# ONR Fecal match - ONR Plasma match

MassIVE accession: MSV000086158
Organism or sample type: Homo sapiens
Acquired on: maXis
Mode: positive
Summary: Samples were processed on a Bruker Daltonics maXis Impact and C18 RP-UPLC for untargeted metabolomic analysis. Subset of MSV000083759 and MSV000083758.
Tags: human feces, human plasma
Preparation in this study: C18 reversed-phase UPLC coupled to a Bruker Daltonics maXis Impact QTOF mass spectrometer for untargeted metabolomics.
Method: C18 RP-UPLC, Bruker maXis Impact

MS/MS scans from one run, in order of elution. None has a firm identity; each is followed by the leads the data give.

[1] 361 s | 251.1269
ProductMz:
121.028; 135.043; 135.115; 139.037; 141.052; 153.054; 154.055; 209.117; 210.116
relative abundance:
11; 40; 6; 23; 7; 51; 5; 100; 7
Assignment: Likely formula C14H18O4 ([M+H]+, ion C14H19O4+).
Fragment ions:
121.028 C7H5O2+
135.043 C8H7O2+
135.115 C10H15+
153.054 C8H9O3+
209.117 C12H17O3+

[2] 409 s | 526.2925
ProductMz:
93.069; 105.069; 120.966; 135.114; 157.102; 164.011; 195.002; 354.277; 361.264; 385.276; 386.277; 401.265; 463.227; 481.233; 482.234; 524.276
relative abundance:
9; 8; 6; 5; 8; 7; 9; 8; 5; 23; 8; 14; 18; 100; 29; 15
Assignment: Mass differences fit C2H7N to 481.233. Fragments with one fitting formula: 105.069 C8H9+, 93.069 C7H9+.

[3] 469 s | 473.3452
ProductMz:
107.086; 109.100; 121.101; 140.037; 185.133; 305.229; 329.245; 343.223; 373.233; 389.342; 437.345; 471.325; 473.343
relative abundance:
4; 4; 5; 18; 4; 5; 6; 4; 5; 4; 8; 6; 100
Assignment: Fragments with one fitting formula: 121.101 C9H13+, 109.100 C8H13+.

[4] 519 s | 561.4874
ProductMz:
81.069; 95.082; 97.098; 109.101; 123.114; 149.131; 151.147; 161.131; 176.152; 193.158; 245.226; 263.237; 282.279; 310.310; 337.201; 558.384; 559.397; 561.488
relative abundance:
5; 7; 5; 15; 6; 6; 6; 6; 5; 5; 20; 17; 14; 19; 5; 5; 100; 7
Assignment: Tentative composition C36H65O4+.

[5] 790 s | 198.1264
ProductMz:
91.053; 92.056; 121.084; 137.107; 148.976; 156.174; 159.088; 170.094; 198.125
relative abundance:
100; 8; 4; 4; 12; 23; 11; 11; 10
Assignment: Mass differences fit C2H4 to 170.094. Formula candidates: C14H16N+ (score 0.57, explains 42%). The first would be C14H15N as [M+H]+. Assuming C14H16N+: main product ions: 170.094 C12H12N+, 91.053 C7H7+.
